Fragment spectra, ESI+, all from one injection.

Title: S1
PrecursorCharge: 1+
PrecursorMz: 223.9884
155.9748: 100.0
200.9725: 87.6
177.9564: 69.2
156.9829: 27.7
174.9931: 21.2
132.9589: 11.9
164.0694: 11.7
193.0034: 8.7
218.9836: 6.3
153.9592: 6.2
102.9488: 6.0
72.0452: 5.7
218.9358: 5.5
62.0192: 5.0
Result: Reads as inorganic or metal-containing ion. Confidence 0.80. Observed at 0.8 min.

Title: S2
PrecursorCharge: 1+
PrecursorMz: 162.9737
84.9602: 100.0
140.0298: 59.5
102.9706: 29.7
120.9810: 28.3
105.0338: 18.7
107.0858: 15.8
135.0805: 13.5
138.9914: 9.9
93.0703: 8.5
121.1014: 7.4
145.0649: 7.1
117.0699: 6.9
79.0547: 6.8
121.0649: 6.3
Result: Reads as inorganic or metal-containing ion. Confidence 0.80. Observed at 0.8 min.

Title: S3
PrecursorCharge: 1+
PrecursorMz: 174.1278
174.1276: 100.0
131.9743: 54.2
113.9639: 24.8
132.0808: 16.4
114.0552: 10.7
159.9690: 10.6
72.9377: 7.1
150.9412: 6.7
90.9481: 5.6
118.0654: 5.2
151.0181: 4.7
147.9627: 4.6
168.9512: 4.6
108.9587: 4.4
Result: Tentative composition C12H16N+. A better scan would help confirm this. Observed at 0.8 min.

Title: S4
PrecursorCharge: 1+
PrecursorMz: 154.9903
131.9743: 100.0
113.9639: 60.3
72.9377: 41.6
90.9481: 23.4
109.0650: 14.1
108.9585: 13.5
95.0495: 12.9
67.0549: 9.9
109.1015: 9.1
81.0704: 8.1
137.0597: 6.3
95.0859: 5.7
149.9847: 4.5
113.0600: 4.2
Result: Reads as inorganic or metal-containing ion. Confidence 0.80. Observed at 0.9 min.

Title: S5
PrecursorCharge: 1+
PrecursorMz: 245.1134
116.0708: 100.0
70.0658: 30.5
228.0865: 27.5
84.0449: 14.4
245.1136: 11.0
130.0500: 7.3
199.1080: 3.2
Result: Tentatively gamma-Glutamylproline, NC(CCC(=O)N1CCCC1C(=O)O)C(=O)O (C10H16N2O5, [M+H]+). Confidence 0.62. Observed at 0.9 min.
Chance of each structure for C10H16N2O5 [M+H]+: gamma-Glutamylproline, NC(CCC(=O)N1CCCC1C(=O)O)C(=O)O, p=62%; Glu-Pro, NC(CCC(=O)O)C(=O)N1CCCC1C(=O)O, p=4%; not listed, p=34%
Annotated peaks: 245.1136 = precursor; 228.0865 = C10H14NO5+ (loss of NH3); 130.0500 = C5H8NO3+ (loss of C5H9NO2); 116.0708 = C5H10NO2+ (loss of C5H7NO3); 84.0449 = C4H6NO+ (loss of C6H11NO4); 70.0658 = C4H8N+ (loss of C6H9NO5)

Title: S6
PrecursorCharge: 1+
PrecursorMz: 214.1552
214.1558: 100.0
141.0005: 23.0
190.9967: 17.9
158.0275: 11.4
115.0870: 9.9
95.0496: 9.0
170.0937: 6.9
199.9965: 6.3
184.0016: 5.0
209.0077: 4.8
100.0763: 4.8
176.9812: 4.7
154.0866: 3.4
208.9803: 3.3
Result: Small ions: 154.0866 C8H12NO2+, 115.0870 C5H11N2O+, 100.0763 C5H10NO+, 95.0496 C6H7O+. No confident formula. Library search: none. Observed at 0.9 min.

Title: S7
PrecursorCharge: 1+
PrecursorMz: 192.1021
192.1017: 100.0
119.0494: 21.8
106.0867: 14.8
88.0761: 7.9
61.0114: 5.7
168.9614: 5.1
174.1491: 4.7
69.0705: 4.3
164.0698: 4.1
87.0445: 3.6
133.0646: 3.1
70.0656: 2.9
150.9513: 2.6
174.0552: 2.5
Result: Tentative composition C11H14NO2+. Confidence 0.86. Observed at 0.9 min.
Annotated peaks: 192.1017 = precursor; 133.0646 = C9H9O+ (loss of C2H5NO); 119.0494 = C8H7O+ (loss of C3H7NO); 88.0761 = C4H10NO+ (loss of C7H4O); 87.0445 = C4H7O2+ (loss of C7H7N); 70.0656 = C4H8N+ (loss of C7H6O2); 69.0705 = C5H9+ (loss of C6H5NO2)

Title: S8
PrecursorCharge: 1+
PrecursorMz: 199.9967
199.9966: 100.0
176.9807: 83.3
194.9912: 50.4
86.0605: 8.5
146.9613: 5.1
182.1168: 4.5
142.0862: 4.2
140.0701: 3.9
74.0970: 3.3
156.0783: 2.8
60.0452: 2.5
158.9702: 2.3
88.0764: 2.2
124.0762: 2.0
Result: Reads as inorganic or metal-containing ion. Confidence 0.80. Observed at 0.9 min.

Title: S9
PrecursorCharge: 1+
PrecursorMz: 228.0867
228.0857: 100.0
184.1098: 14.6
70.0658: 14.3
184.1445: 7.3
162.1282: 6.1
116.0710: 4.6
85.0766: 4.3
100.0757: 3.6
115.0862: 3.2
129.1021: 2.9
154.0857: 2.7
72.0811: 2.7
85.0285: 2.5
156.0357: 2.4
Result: Losses from the precursor: C2H2O3 to 154.0857. Small ions: 116.0710 C5H10NO2+, 100.0757 C5H10NO+, 85.0766 C4H9N2+, 85.0285 C4H5O2+, 72.0811 C4H10N+, 70.0658 C4H8N+. No confident formula. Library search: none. Observed at 0.9 min.

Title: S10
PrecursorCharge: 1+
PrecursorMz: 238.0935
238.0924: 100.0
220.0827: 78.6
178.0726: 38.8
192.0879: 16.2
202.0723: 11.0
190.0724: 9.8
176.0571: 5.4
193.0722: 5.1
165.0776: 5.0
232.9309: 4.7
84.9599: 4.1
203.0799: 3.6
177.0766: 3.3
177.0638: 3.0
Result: Losses from the precursor: H2O to 220.0827, 2 H2O to 202.0723, CH2O2 to 192.0879, C2H4O2 to 178.0726. No confident formula. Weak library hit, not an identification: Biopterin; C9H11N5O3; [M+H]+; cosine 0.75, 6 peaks. Observed at 0.9 min.

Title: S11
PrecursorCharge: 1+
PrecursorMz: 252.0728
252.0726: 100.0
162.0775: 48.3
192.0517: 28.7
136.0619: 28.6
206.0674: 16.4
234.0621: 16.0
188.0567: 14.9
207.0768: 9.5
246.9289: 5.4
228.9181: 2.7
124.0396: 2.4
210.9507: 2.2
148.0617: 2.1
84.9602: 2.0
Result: Tentatively 2-(9H-purin-6-ylamino)butanedioic acid, O=C(O)CC(Nc1ncnc2[nH]cnc12)C(=O)O (C9H9N5O4, [M+H]+). Confidence 0.69. Observed at 1.0 min.
Chance of each structure for C9H9N5O4 [M+H]+: 2-(9H-purin-6-ylamino)butanedioic acid, O=C(O)CC(Nc1ncnc2[nH]cnc12)C(=O)O, p=69%; not listed, p=31%
Annotated peaks: 252.0726 = precursor; 234.0621 = C9H8N5O3+ (loss of H2O); 206.0674 = C8H8N5O2+ (loss of CH2O2); 192.0517 = C7H6N5O2+ (loss of C2H4O2); 188.0567 = C8H6N5O+ (loss of CH2O2 + H2O); 162.0775 = C7H8N5+ (loss of C2H2O4); 136.0619 = C5H6N5+ (loss of C4H4O4); 124.0396 = C6H6NO2+ (loss of C3H4N4O2)

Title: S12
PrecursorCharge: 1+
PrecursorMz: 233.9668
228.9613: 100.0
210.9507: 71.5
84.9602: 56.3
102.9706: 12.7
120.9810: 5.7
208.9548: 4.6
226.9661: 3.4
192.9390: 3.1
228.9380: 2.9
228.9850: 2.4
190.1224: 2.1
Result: Reads as inorganic or metal-containing ion. Confidence 0.80. Observed at 1.0 min.

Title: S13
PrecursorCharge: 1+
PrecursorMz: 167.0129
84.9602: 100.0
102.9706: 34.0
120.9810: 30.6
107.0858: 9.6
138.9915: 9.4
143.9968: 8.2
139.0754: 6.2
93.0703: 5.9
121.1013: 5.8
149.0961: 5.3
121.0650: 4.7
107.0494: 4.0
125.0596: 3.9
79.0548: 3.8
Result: Likely calcium adduct ion: CaC5H7N2O2+. Confidence 0.52. Observed at 1.1 min.

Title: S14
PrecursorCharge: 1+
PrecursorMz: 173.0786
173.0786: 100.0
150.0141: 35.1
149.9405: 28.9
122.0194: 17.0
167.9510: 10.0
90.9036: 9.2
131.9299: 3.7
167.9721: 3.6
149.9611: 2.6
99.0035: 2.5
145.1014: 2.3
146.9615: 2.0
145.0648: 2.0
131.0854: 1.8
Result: Reads as inorganic or metal-containing ion. A better scan would help confirm this. Confidence 0.78. Observed at 1.1 min.

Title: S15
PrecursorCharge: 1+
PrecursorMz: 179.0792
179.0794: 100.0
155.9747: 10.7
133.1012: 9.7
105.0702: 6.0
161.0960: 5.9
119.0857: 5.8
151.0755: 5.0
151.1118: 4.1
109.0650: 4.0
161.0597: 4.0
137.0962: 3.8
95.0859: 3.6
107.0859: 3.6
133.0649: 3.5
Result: Ion formula C7H12N2NaO2+; adduct and structure open. This ion alone may not settle the call. Observed at 1.1 min.

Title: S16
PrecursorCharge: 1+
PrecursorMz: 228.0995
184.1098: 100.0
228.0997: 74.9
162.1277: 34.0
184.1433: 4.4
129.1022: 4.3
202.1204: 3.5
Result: Tentative composition C12H15NNaO2+. This ion alone may not settle the call. Confidence 0.80. Observed at 1.1 min.
Annotated peaks: 228.0997 = precursor; 184.1098 = C11H15NNa+ (loss of CO2)

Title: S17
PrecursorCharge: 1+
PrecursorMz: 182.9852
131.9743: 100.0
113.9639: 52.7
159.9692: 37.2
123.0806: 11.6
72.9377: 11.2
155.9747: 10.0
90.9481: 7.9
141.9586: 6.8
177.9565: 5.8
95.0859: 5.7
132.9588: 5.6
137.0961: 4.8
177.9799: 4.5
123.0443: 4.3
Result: Likely iron adduct ion: FeC5H7N2O2+. A better scan would help confirm this. Confidence 0.89. Observed at 1.1 min.

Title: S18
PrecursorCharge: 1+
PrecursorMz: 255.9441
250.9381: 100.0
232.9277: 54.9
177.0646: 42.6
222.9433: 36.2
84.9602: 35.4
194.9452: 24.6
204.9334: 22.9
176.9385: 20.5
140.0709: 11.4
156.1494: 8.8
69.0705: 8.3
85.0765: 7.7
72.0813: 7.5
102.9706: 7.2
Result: Reads as inorganic or metal-containing ion. Confidence 0.80. Observed at 1.1 min.

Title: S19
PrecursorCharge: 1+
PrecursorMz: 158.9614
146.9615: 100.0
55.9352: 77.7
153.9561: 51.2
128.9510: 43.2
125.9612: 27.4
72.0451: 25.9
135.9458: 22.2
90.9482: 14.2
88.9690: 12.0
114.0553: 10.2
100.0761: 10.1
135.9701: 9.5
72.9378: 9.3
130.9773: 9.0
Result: Likely iron adduct ion: FeC3H5NO3+. Confidence 0.97. Observed at 1.1 min.

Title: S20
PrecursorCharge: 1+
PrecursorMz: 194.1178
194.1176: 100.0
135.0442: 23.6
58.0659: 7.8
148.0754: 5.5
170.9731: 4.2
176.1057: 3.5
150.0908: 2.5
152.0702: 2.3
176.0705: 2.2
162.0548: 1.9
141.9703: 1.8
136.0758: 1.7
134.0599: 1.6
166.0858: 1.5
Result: C11H16NO2+; most likely C11H15NO2 as [M+H]+. No structure assigned. Confidence 0.74. Observed at 1.1 min.
Annotated peaks: 194.1176 = precursor; 166.0858 = C9H12NO2+ (loss of C2H4); 152.0702 = C8H10NO2+ (loss of C3H6); 150.0908 = C9H12NO+ (loss of C2H4O); 148.0754 = C9H10NO+ (loss of C2H6O); 136.0758 = C8H10NO+ (loss of C3H6O); 135.0442 = C8H7O2+ (loss of C3H9N); 134.0599 = C8H8NO+ (loss of C3H8O); 58.0659 = C3H8N+ (loss of C8H8O2)

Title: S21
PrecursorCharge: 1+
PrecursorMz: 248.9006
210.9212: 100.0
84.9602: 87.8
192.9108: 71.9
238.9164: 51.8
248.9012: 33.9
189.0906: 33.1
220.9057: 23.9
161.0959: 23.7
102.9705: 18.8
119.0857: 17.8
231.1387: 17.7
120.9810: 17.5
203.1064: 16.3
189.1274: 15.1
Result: Losses from the precursor: CO to 220.9057. No confident formula. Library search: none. Observed at 1.1 min.

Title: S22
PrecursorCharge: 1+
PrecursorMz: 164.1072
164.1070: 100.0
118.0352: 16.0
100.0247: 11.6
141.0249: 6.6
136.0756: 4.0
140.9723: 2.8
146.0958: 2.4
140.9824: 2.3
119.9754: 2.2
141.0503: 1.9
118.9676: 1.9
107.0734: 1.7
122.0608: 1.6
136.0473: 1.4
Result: Tentative composition C10H14NO+. Observed at 1.1 min.

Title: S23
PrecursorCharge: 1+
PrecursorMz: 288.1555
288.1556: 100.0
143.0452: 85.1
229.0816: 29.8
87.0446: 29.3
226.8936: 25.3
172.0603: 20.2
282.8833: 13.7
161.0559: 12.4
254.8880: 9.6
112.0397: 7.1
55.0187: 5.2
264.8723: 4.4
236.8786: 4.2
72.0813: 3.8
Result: Losses from the precursor: C3H9N to 229.0816. Small ions: 143.0452 C5H7N2O3+, 112.0397 C5H6NO2+, 87.0446 C4H7O2+. No confident formula. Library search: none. Observed at 1.2 min.

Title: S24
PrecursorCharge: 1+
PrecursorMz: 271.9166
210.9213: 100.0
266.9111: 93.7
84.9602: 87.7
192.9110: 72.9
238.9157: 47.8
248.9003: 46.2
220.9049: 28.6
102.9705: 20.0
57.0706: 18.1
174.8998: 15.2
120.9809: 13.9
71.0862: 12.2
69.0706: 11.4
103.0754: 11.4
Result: Reads as inorganic or metal-containing ion. Confidence 0.80. Observed at 1.2 min.

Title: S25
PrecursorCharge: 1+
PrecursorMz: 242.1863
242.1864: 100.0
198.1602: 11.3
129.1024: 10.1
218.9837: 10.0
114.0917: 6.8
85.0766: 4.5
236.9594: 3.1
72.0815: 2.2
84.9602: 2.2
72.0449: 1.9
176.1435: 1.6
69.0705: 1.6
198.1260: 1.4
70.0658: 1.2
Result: Small ions: 129.1024 C6H13N2O+, 114.0917 C6H12NO+, 85.0766 C4H9N2+, 72.0815 C4H10N+, 72.0449 C3H6NO+, 70.0658 C4H8N+, 69.0705 C5H9+. No confident formula. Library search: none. Observed at 1.2 min.

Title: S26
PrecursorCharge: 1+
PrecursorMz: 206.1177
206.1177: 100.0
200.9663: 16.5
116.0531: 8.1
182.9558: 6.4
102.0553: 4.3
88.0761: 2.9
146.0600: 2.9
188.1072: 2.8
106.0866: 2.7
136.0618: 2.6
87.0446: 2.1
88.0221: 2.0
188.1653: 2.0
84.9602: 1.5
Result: Tentative composition C12H16NO2+. A better scan would help confirm this. Observed at 1.2 min.

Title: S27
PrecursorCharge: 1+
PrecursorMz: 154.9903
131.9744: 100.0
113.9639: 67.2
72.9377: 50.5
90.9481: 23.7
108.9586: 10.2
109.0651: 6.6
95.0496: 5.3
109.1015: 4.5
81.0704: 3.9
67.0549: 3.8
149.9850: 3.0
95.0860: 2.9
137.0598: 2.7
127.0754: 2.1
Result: Reads as inorganic or metal-containing ion. Confidence 0.80. Observed at 1.2 min.

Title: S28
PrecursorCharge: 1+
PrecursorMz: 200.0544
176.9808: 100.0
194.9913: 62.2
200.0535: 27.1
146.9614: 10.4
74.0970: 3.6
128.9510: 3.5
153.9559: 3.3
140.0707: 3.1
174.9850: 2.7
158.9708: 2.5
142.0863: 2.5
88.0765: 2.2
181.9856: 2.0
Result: Tentative composition C7H7N5NaO+. This ion alone may not settle the call. Observed at 1.2 min.

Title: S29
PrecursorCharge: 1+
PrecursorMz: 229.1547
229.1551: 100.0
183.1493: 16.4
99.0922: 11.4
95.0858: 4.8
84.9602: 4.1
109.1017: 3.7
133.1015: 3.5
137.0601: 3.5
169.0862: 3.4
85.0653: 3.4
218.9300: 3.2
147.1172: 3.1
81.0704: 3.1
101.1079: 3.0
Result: Tentative composition C11H21N2O3+. This spectrum alone may not be enough to confirm it. Confidence 0.83. Observed at 1.2 min.
Annotated peaks: 229.1551 = precursor; 183.1493 = C10H19N2O+ (loss of CH2O2); 169.0862 = C9H13O3+ (loss of C2H8N2); 137.0601 = C8H9O2+ (loss of C3H12N2O); 133.1015 = C10H13+ (loss of CH8N2O3); 109.1017 = C8H13+ (loss of C3H8N2O3); 101.1079 = C5H13N2+ (loss of C6H8O3); 99.0922 = C5H11N2+ (loss of C6H10O3); 95.0858 = C7H11+ (loss of C4H10N2O3); 85.0653 = C5H9O+ (loss of C6H12N2O2); 81.0704 = C6H9+ (loss of C5H12N2O3)

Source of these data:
Source given for the study: environmental samples
Material: algae extract
Method: laboratory 7
Extract: PPL solid-phase extraction
Dataset: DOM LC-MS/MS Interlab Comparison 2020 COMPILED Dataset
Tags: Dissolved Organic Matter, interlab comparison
